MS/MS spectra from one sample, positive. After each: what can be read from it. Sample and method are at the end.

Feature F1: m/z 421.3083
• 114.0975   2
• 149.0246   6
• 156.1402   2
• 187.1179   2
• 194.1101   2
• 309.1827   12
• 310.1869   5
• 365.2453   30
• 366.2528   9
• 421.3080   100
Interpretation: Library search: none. No confident formula. Losses from the precursor: C4H8 to 365.2453. Fragments with one fitting formula: 156.1402 C9H18NO+. Retention 10.2 min.

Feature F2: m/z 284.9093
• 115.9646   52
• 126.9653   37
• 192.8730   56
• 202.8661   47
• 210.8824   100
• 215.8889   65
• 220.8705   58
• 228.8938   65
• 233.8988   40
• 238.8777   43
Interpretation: Likely inorganic or metal-containing ion. (p = 0.80). Retention 11.7 min.

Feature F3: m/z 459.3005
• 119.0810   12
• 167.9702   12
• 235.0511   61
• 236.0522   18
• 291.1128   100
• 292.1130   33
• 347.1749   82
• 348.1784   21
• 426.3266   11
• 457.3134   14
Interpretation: Tentatively Bialamicol, C=CCc1cc(-c2cc(CC=C)c(O)c(CN(CC)CC)c2)cc(CN(CC)CC)c1O (C28H40N2O2, [M+Na]+). This scan alone may not settle the call. (p = 0.54). Retention 9.6 min.
Chance of each structure for C28H40N2O2 [M+Na]+: Bialamicol, C=CCc1cc(-c2cc(CC=C)c(O)c(CN(CC)CC)c2)cc(CN(CC)CC)c1O, p=0.54 | not listed, p=0.46
Peaks: 119.0810 C4H11N2O2+ | 291.1128 C16H16N2NaO2+ | 347.1749 C20H24N2NaO2+

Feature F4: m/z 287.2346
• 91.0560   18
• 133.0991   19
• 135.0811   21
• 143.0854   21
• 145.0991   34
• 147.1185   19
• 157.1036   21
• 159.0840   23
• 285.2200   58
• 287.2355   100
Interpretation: Best ion formula, uncertain: C20H31O+. This scan alone may not settle the call. (p = 0.86). Retention 10.0 min.
Peaks: 91.0560 C7H7+ | 135.0811 C9H11O+ | 143.0854 C11H11+ | 147.1185 C11H15+ | 287.2355 C20H31O+ precursor

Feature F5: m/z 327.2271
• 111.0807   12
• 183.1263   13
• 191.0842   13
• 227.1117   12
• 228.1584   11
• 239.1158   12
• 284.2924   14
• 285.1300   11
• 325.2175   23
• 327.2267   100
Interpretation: Best ion formula, uncertain: C20H32NaO2+. This ion alone may not settle the call. Retention 10.4 min.

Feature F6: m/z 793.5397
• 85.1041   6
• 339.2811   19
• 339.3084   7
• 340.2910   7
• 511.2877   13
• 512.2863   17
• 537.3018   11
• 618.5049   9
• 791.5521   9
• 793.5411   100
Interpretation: Best ion formula, uncertain: C43H78NaO11+. This scan alone may not settle the call. Retention 11.1 min.

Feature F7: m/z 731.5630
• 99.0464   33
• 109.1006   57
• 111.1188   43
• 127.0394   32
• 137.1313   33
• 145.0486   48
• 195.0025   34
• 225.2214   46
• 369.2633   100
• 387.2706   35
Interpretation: Best ion formula, uncertain: C41H79O10+. (p = 0.79). Retention 10.6 min.
Peaks: 109.1006 C8H13+ | 111.1188 C8H15+ | 127.0394 C6H7O3+ | 137.1313 C10H17+ | 145.0486 C6H9O4+ | 225.2214 C15H29O+ | 369.2633 C21H37O5+

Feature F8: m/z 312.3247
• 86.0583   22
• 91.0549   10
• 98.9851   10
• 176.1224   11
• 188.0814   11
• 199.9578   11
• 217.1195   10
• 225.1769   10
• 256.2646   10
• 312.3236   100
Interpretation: Best ion formula, uncertain: C20H42NO+. This scan alone may not settle the call. Retention 9.6 min.

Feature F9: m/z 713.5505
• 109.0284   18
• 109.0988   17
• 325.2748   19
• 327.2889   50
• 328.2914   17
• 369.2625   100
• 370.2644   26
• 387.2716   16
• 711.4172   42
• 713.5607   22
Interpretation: Best ion formula, uncertain: C41H77O9+. This ion alone may not settle the call. (p = 0.62). Retention 10.6 min.
Peaks: 109.0284 C6H5O2+ | 325.2748 C20H37O3+ | 327.2889 C20H39O3+ | 369.2625 C21H37O5+ | 713.5607 C41H77O9+ precursor

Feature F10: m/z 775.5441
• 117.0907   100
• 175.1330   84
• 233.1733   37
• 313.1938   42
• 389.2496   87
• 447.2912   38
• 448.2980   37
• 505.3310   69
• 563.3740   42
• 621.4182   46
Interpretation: Best ion formula, uncertain: C42H80O10P+. This scan alone may not settle the call. (p = 0.72). Retention 9.6 min.
Peaks: 117.0907 C6H13O2+ | 175.1330 C9H19O3+ | 233.1733 C12H25O4+ | 505.3310 C26H50O7P+ | 621.4182 C32H62O9P+

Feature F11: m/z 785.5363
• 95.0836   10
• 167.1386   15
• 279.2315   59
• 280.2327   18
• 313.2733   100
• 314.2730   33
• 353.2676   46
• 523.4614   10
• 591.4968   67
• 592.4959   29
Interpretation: Best ion formula, uncertain: C41H79NaO10P+. Retention 9.8 min.
Peaks: 313.2733 C19H37O3+

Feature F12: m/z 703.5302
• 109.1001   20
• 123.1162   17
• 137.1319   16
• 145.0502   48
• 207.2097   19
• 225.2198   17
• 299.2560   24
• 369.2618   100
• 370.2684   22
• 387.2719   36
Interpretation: Ion C39H75O10+, likely [M+H]+ of C39H74O10; structure open. (p = 0.80). Retention 10.0 min.
Peaks: 109.1001 C8H13+ | 123.1162 C9H15+ | 137.1319 C10H17+ | 145.0502 C6H9O4+ | 207.2097 C15H27+ | 225.2198 C15H29O+ | 299.2560 C18H35O3+ | 387.2719 C21H39O6+

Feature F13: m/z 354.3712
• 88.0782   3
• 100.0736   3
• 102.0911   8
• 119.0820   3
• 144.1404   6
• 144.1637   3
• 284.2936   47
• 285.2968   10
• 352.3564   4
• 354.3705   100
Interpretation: Ion C23H48NO+, likely [M+H]+ of C23H47NO; structure open. (p = 0.85). Retention 9.8 min.
Chance of each structure for C23H47NO [M+H]+: amylamine-C18:0, CCCCCCCCCCCCCCCCCC(=O)NCCCCC, p=0.13 | N-(3-methylbutyl)octadecanamide, CCCCCCCCCCCCCCCCCC(=O)NCCC(C)C, p=0.08 | not listed, p=0.79
Peaks: 102.0911 C5H12NO+ | 284.2936 C18H38NO+ (loss of C5H10) | 354.3705 C23H48NO+ precursor

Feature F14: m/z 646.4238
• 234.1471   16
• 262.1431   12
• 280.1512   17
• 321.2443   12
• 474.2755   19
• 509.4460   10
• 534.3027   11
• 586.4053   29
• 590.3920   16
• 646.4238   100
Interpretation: Best ion formula, uncertain: C35H61NNaO8+. This scan alone may not settle the call. (p = 0.72). Retention 9.3 min.
Peaks: 280.1512 C13H23NNaO4+ | 321.2443 C20H33O3+ | 534.3027 C27H45NNaO8+ | 586.4053 C33H57NNaO6+ (loss of C2H4O2) | 646.4238 C35H61NNaO8+ precursor

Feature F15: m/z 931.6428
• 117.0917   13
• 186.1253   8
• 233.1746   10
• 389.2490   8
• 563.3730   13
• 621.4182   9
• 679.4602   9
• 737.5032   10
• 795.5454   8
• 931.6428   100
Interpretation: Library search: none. No confident formula. Retention 11.0 min.

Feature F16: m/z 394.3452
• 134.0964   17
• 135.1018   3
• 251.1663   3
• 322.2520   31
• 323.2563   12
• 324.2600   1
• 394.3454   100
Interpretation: Tentatively DODPA, CC(C)(C)CC(C)(C)c1ccc(Nc2ccc(C(C)(C)CC(C)(C)C)cc2)cc1 (C28H43N, [M+H]+). Likely class: Benzene and substituted derivatives. (p = 0.69). Retention 10.1 min.
Chance of each structure for C28H43N [M+H]+: DODPA, CC(C)(C)CC(C)(C)c1ccc(Nc2ccc(C(C)(C)CC(C)(C)C)cc2)cc1, p=0.69 | CCCCCC(C)(C)c1ccc(Nc2ccc(C(C)(C)CCCCC)cc2)cc1, p=0.12 | CCC(C)(C)C(C)(C)c1ccc(Nc2ccc(C(C)(C)C(C)(C)CC)cc2)cc1, p=0.04 | not listed, p=0.15
Peaks: 134.0964 C9H12N+ | 322.2520 C23H32N+ (loss of C5H12) | 394.3454 C28H44N+ precursor

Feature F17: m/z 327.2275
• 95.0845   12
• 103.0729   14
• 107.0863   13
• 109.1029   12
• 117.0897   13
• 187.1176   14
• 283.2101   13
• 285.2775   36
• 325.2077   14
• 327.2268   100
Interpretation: Best ion formula, uncertain: C20H32NaO2+. This ion alone may not settle the call. Retention 9.3 min.

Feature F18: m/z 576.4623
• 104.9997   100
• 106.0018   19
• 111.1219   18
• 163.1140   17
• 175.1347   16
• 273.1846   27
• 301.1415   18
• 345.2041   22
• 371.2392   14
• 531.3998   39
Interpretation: Ion C32H66NO5S+, likely [M+NH4]+ of C32H62O5S; structure open. Likely class: Carboxylic acids and derivatives. This scan alone may not settle the call. (p = 0.89). Retention 10.4 min.
Peaks: 104.9997 C3H5O2S+ | 163.1140 C8H19OS+ | 175.1347 C9H19O3+ | 273.1846 C18H25O2+

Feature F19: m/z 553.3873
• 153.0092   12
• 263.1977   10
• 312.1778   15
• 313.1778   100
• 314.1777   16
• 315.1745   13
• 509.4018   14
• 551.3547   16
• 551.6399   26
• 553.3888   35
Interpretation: [M+Na]+ of C33H54O5; a weak lead is vitamin e succinate, Cc1c(C)c2c(c(C)c1OC(=O)CCC(=O)O)CCC(C)(CCCC(C)CCCC(C)CCCC(C)C)O2 or something close to it. This scan alone may not settle the call. (p = 0.54). Retention 10.4 min.
Chance of each structure for C33H54O5 [M+Na]+: vitamin e succinate, Cc1c(C)c2c(c(C)c1OC(=O)CCC(=O)O)CCC(C)(CCCC(C)CCCC(C)CCCC(C)C)O2, p=0.54 | CC(=O)Oc1c(C)c(C)c2c(c1C)CC(OC(C)=O)C(C)(CCCC(C)CCCC(C)CCCC(C)C)O2, p=0.03 | not listed, p=0.43
Peaks: 509.4018 C32H54NaO3+ (loss of CO2) | 553.3888 C33H54NaO5+ precursor

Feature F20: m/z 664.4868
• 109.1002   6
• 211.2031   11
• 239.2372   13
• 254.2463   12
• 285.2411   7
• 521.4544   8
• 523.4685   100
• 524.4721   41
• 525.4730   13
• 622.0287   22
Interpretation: Likely the lipid PE 30:0 (C35H70NO8P, [M+H]+). This scan alone may not settle the call. (p = 0.74). Retention 10.0 min.
Peaks: 109.1002 C8H13+ | 239.2372 C16H31O+ | 254.2463 C16H32NO+ | 285.2411 C17H33O3+ | 523.4685 C33H63O4+

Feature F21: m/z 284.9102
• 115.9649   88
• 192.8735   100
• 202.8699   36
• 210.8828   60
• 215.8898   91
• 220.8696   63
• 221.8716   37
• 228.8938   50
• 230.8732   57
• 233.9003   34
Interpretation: Likely inorganic or metal-containing ion. This scan alone may not settle the call. (p = 0.74). Retention 11.1 min.

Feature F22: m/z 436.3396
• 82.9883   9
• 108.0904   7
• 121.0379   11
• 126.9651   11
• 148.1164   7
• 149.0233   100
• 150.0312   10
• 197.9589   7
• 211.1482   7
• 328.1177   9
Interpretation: Best ion formula, uncertain: C26H46NO4+. This scan alone may not settle the call. (p = 0.85). Retention 9.5 min.
Chance of each structure for C26H42O4 [M+NH4]+: Diisononyl phthalate, CC(C)CCCCCCOC(=O)c1ccccc1C(=O)OCCCCCCC(C)C, p=0.13 | Octyl decyl phthalate, CCCCCCCCCCOC(=O)c1ccccc1C(=O)OCCCCCCCC, p=0.05 | Dinonyl phthalate, CCCCCCCCCOC(=O)c1ccccc1C(=O)OCCCCCCCCC, p=0.05 | not listed, p=0.77
Peaks: 149.0233 C8H5O3+ | 211.1482 C16H19+

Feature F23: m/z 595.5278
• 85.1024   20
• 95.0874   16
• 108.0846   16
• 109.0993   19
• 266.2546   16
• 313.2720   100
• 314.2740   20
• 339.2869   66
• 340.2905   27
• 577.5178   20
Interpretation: Best ion formula, uncertain: C37H71O5+. Retention 10.8 min.
Peaks: 85.1024 C6H13+ | 95.0874 C7H11+ | 109.0993 C8H13+ | 313.2720 C19H37O3+ | 339.2869 C21H39O3+ | 577.5178 C37H69O4+ (loss of H2O)

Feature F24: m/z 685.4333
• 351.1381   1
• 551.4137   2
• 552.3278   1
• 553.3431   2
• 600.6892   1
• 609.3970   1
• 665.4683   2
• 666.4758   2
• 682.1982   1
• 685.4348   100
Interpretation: Composition C42H63NaO4P+; not identified further. This ion alone may not settle the call. Retention 11.5 min.

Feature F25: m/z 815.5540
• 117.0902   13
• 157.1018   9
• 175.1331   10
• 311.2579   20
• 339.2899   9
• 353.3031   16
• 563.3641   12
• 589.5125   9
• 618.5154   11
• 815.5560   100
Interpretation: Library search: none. No confident formula. Fragments with one fitting formula: 157.1018 C12H13+. Retention 9.9 min.

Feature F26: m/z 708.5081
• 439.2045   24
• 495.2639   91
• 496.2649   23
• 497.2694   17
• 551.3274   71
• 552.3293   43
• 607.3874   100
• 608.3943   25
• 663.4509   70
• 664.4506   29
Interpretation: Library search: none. Tentative formulas, best first: C37H76NO7P2+, score 0.11. Losses from the precursor: C2H7N to 663.4509. Retention 11.5 min.

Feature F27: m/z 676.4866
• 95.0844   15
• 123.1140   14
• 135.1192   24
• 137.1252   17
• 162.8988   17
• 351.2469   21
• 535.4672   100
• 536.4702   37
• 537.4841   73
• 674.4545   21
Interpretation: Likely the lipid PE 31:1 (C36H70NO8P, [M+H]+). (p = 0.74). Retention 9.3 min.
Peaks: 95.0844 C7H11+

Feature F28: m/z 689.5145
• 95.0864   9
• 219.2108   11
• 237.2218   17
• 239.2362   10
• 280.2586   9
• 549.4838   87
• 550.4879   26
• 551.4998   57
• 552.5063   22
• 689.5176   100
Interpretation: Ion C38H74O8P+, likely [M+H]+ of C38H73O8P; structure open. Likely class: Glycerophospholipids. (p = 0.74). Retention 9.6 min.
Chance of each structure for C38H73O8P [M+H]+: CCCCCCC=CCCCCCCCC(=O)OC(COC(=O)CCCCCCCCCCCCCCC)COP(=O)(O)OCCC, p=0.20 | CCCCCCCCC=CCCCCCCCC(=O)OC(COC(=O)CCCCCCCCCCCCCCC)COP(=O)(O)OC, p=0.05 | not listed, p=0.75
Peaks: 95.0864 C7H11+ | 219.2108 C16H27+ | 237.2218 C16H29O+ | 239.2362 C16H31O+ | 689.5176 C38H74O8P+ precursor

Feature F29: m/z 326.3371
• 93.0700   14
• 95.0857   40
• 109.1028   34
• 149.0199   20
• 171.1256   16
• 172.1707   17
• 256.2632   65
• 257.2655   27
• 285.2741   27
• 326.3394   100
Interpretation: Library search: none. No confident formula. Fragments with one fitting formula: 109.1028 C8H13+. Retention 9.2 min.

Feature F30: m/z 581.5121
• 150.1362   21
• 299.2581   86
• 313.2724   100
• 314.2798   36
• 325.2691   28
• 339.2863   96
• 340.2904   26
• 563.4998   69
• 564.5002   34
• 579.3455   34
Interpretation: Ion C36H69O5+, likely [M+H]+ of C36H68O5; structure open. Retention 10.5 min.

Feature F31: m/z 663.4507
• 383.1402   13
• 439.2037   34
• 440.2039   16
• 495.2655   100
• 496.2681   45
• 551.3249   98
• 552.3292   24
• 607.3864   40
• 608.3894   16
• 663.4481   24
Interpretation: [M+H]+ of C42H63O4P, probably Tris(2,4-di-tert-butylphenyl)phosphate, CC(C)(C)c1ccc(OP(=O)(Oc2ccc(C(C)(C)C)cc2C(C)(C)C)Oc2ccc(C(C)(C)C)cc2C(C)(C)C)c(C(C)(C)C)c1. Likely class: Organic phosphoric acids and derivatives. (p = 0.81). Retention 11.5 min.
Chance of each structure for C42H63O4P [M+H]+: Tris(2,4-di-tert-butylphenyl)phosphate, CC(C)(C)c1ccc(OP(=O)(Oc2ccc(C(C)(C)C)cc2C(C)(C)C)Oc2ccc(C(C)(C)C)cc2C(C)(C)C)c(C(C)(C)C)c1, p=0.81 | not listed, p=0.19
Peaks: 383.1402 C22H24O4P+ | 439.2037 C26H32O4P+ | 495.2655 C30H40O4P+ | 551.3249 C34H48O4P+ | 607.3864 C38H56O4P+ (loss of C4H8)

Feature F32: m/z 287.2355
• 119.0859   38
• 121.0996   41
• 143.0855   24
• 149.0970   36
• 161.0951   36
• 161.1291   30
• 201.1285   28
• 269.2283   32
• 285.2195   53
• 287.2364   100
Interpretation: Best ion formula, uncertain: C20H31O+. (p = 0.86). Retention 9.5 min.
Peaks: 119.0859 C9H11+ | 121.0996 C9H13+ | 143.0855 C11H11+ | 149.0970 C10H13O+ | 161.0951 C11H13O+ | 201.1285 C14H17O+ (loss of C6H14) | 269.2283 C20H29+ (loss of H2O) | 287.2364 C20H31O+ precursor

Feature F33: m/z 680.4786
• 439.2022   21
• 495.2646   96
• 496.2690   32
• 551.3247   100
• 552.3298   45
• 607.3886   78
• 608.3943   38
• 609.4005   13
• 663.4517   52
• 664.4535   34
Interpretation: Best ion formula, uncertain: C42H67NO4P+. Likely class: Organic phosphoric acids and derivatives. (p = 0.75). Retention 11.6 min.
Peaks: 439.2022 C26H32O4P+ | 495.2646 C30H40O4P+ | 551.3247 C34H48O4P+ | 607.3886 C38H56O4P+ (loss of C4H11N) | 663.4517 C42H64O4P+ (loss of NH3) | 664.4535 C41H63NO4P+ (loss of CH4)

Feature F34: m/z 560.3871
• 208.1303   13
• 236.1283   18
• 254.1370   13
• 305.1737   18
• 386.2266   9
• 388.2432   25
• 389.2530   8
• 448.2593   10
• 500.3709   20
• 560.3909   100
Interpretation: Best ion formula, uncertain: C31H55NNaO6+. This scan alone may not settle the call. (p = 0.69). Retention 9.4 min.
Peaks: 208.1303 C10H19NNaO2+ | 386.2266 C21H33NNaO4+ | 388.2432 C21H35NNaO4+ | 500.3709 C29H51NNaO4+ (loss of C2H4O2) | 560.3909 C31H55NNaO6+ precursor

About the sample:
Source given for the study: environmental samples
MS platform: maXis
Preparation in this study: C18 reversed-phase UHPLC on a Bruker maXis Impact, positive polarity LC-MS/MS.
Setting: cave
Material: bacterial isolate
Project: Cave Bacteria Metabolic Profiling
MassIVE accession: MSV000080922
